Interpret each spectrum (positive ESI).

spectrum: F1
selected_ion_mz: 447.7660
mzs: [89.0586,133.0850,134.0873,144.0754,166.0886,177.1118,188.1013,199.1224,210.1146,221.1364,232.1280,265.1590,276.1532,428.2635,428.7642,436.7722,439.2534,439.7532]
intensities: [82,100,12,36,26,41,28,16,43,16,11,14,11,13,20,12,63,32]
Low-mass fragments fit 89.0586 C4H9O2+. Commonly read as 89.0586 (polyethylene glycol unit), though other structures fit. No formula scored well. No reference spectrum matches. It comes off at 3.3 min.

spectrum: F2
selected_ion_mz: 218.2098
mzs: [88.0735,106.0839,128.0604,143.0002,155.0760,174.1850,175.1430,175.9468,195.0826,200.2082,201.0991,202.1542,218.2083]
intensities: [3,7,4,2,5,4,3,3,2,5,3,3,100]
Ion formula C12H28NO2+; adduct and structure open. This scan alone may not settle the call. It comes off at 3.3 min.

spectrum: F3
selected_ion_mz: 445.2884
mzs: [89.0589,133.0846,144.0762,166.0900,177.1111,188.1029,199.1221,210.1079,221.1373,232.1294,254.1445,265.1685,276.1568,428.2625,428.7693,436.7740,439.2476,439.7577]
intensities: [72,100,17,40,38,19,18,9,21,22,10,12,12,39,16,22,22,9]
Low-mass fragments fit 89.0589 C4H9O2+. Commonly read as 89.0589 (polyethylene glycol unit), though other structures fit. No formula scored well. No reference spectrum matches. It comes off at 3.3 min.

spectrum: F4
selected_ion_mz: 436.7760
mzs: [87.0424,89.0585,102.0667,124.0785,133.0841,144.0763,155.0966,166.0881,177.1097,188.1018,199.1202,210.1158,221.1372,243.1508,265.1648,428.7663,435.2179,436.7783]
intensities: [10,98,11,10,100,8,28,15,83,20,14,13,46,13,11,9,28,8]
Low-mass fragments fit 89.0585 C4H9O2+, 87.0424 C4H7O2+. Commonly read as 89.0585 (polyethylene glycol unit), though other structures fit. No formula scored well. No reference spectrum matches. It comes off at 3.3 min.

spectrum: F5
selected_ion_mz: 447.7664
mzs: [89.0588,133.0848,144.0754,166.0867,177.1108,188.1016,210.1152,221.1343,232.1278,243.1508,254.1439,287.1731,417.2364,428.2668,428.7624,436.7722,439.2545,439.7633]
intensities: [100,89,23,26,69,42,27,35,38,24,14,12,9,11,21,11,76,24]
Low-mass fragments fit 89.0588 C4H9O2+. Commonly read as 89.0588 (polyethylene glycol unit), though other structures fit. No formula scored well. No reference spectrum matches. It comes off at 3.3 min.

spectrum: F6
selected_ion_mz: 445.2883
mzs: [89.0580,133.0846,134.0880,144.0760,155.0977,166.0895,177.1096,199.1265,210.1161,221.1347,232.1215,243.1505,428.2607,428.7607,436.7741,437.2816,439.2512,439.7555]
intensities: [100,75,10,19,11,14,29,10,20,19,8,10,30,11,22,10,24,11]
Mass differences fit NH3 to 428.2607. Low-mass fragments fit 89.0580 C4H9O2+. Commonly read as 89.0580 (polyethylene glycol unit), though other structures fit. No formula scored well. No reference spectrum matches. It comes off at 3.3 min.

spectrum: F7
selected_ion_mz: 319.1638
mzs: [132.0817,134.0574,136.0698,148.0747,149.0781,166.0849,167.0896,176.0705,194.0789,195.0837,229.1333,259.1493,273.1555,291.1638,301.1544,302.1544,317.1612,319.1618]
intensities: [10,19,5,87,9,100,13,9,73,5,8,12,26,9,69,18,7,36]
Ion C17H23N2O4+, likely [M+H]+ of C17H22N2O4; structure open. This scan alone may not settle the call. It comes off at 3.3 min.
Assigned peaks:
- m/z 319.1618 precursor
- m/z 273.1555 C16H21N2O2+ loss of CH2O2
- m/z 194.0789 C10H12NO3+ loss of C7H11NO
- m/z 166.0849 C9H12NO2+ loss of C8H11NO2
- m/z 148.0747 C9H10NO+ loss of C8H13NO3
Structure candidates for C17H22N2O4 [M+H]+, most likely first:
- CCc1c(Cc2[nH]c(C(=O)O)c(C)c2CC)[nH]c(C(=O)O)c1C: 0.11
- something else: 0.89

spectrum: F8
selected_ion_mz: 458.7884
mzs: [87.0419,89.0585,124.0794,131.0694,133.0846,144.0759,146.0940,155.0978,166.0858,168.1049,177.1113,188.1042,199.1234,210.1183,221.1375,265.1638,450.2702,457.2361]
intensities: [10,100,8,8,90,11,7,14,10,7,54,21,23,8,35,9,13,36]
Low-mass fragments fit 166.0858 C9H12NO2+, 89.0585 C4H9O2+. Commonly read as 89.0585 (polyethylene glycol unit), though other structures fit. No formula scored well. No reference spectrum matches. It comes off at 3.4 min.

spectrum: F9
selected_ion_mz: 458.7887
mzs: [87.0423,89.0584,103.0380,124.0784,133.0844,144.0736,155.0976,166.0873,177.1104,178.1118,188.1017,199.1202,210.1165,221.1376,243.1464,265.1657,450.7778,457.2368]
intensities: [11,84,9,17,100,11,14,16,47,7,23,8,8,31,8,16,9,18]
Low-mass fragments fit 103.0380 C4H7O3+, 89.0584 C4H9O2+, 87.0423 C4H7O2+. Commonly read as 89.0584 (polyethylene glycol unit), though other structures fit. No formula scored well. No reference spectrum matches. It comes off at 3.4 min.

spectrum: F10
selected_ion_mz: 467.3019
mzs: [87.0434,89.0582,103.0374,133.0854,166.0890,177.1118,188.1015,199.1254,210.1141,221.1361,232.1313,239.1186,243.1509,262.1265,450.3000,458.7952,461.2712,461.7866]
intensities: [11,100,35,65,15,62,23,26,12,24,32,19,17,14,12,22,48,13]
Best ion formula, uncertain: C26H43O7+. This scan alone may not settle the call. It comes off at 3.4 min.

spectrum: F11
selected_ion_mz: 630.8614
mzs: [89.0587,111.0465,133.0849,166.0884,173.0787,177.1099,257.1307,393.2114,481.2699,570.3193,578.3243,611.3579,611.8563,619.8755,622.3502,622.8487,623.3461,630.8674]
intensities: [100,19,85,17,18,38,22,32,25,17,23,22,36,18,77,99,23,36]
Low-mass fragments fit 89.0587 C4H9O2+. Commonly read as 89.0587 (polyethylene glycol unit), though other structures fit. No formula scored well. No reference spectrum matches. It comes off at 3.4 min.

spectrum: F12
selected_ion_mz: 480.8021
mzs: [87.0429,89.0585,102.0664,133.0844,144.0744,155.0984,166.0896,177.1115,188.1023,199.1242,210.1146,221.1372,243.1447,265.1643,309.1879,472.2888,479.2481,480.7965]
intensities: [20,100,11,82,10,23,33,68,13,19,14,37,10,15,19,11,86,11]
Low-mass fragments fit 144.0744 C5H10N3O2+, 89.0585 C4H9O2+, 87.0429 C4H7O2+. Commonly read as 89.0585 (polyethylene glycol unit), though other structures fit. No formula scored well. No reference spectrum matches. It comes off at 3.4 min.

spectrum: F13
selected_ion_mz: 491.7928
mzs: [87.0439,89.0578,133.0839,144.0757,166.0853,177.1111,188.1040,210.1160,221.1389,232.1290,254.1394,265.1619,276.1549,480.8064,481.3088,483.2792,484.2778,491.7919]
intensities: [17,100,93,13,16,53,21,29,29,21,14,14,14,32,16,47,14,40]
Low-mass fragments fit 89.0578 C4H9O2+, 87.0439 C4H7O2+. Commonly read as 89.0578 (polyethylene glycol unit), though other structures fit. No formula scored well. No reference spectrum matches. It comes off at 3.4 min.

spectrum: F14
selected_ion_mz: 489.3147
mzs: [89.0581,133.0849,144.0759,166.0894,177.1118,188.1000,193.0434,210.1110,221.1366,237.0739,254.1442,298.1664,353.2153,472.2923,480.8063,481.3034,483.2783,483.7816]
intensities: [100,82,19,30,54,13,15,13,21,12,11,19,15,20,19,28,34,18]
Low-mass fragments fit 89.0581 C4H9O2+. Commonly read as 89.0581 (polyethylene glycol unit), though other structures fit. No formula scored well. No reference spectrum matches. It comes off at 3.4 min.

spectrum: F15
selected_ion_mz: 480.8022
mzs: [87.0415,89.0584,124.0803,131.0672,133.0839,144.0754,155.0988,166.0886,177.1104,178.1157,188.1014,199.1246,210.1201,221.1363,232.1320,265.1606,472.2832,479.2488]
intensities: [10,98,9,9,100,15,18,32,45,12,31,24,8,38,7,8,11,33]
Low-mass fragments fit 89.0584 C4H9O2+. Commonly read as 89.0584 (polyethylene glycol unit), though other structures fit. No formula scored well. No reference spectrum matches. It comes off at 3.4 min.

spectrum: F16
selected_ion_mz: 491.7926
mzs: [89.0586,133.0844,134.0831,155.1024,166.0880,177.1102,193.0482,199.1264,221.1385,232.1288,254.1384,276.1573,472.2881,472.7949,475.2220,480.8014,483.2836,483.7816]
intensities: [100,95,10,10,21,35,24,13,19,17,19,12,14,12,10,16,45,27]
Low-mass fragments fit 89.0586 C4H9O2+. Commonly read as 89.0586 (polyethylene glycol unit), though other structures fit. No formula scored well. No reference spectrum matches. It comes off at 3.4 min.

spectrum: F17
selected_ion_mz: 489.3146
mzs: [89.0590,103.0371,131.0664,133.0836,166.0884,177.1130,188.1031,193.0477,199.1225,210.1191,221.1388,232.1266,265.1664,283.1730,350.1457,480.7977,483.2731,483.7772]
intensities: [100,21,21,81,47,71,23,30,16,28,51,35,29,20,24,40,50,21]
Low-mass fragments fit 103.0371 C4H7O3+, 89.0590 C4H9O2+. Commonly read as 89.0590 (polyethylene glycol unit), though other structures fit. No formula scored well. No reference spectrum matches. It comes off at 3.4 min.

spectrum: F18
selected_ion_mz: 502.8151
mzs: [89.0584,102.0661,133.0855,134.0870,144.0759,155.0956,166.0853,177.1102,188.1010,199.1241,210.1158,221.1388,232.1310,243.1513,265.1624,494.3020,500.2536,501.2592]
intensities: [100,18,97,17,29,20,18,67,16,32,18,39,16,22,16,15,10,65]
Low-mass fragments fit 133.0855 C6H13O3+, 89.0584 C4H9O2+. Commonly read as 133.0855 (polyethylene glycol unit), 89.0584 (polyethylene glycol unit), though other structures fit. No formula scored well. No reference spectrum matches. It comes off at 3.4 min.

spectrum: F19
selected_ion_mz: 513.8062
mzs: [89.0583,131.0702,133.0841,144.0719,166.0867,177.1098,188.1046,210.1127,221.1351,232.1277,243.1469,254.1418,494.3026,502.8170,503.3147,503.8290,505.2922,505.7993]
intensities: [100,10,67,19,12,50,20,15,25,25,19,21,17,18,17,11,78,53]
Low-mass fragments fit 89.0583 C4H9O2+. Commonly read as 89.0583 (polyethylene glycol unit), though other structures fit. No formula scored well. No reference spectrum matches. It comes off at 3.4 min.

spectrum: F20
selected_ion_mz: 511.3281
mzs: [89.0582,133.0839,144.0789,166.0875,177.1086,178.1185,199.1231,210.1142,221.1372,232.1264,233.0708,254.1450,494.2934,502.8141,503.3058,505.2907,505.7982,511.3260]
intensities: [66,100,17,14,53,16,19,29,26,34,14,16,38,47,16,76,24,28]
Best ion formula, uncertain: C28H47O8+. This scan alone may not settle the call. Some main peaks are unassigned, so the spectrum may be mixed. It comes off at 3.4 min.

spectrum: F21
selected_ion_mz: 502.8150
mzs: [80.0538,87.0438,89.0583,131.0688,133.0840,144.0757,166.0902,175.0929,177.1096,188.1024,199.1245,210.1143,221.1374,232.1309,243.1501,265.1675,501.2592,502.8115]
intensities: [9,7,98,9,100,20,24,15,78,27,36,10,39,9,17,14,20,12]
Low-mass fragments fit 89.0583 C4H9O2+, 87.0438 C4H7O2+. Commonly read as 89.0583 (polyethylene glycol unit), though other structures fit. No formula scored well. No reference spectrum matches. It comes off at 3.4 min.

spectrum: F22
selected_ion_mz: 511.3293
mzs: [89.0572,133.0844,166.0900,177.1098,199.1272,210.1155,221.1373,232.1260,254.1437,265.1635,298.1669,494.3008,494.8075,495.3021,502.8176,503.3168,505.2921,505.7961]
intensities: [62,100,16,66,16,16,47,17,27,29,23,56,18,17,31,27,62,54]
Mass differences fit NH3 to 494.3008. No formula scored well. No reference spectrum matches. It comes off at 3.4 min.

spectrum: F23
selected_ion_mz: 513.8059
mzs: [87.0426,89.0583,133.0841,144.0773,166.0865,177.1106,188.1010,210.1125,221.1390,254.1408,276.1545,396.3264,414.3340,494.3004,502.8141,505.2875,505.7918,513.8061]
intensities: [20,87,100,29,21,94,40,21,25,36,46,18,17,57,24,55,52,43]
Low-mass fragments fit 89.0583 C4H9O2+, 87.0426 C4H7O2+. Commonly read as 89.0583 (polyethylene glycol unit), though other structures fit. No formula scored well. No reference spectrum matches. It comes off at 3.5 min.

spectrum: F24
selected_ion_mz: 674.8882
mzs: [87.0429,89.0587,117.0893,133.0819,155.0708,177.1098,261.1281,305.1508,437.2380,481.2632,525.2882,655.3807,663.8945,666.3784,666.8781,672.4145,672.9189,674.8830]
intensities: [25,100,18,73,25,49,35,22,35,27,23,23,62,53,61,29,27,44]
Low-mass fragments fit 89.0587 C4H9O2+, 87.0429 C4H7O2+. Commonly read as 89.0587 (polyethylene glycol unit), though other structures fit. No formula scored well. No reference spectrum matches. It comes off at 3.5 min.

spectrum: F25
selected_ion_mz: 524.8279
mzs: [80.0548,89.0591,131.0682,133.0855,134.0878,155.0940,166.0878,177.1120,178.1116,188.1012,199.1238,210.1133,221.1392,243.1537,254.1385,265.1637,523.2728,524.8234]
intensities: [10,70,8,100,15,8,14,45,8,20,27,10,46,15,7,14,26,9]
Low-mass fragments fit 133.0855 C6H13O3+, 89.0591 C4H9O2+. Commonly read as 133.0855 (polyethylene glycol unit), 89.0591 (polyethylene glycol unit), though other structures fit. No formula scored well. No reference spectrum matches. It comes off at 3.5 min.

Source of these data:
Sample origin: Homo sapiens
Acquired on: maXis impact HD
Method: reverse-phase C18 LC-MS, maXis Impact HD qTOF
Material: stool (fecal swab)
Extract: 90% ethanol-water
Study: American Gut Phase 1 - Metabolomics
Accession: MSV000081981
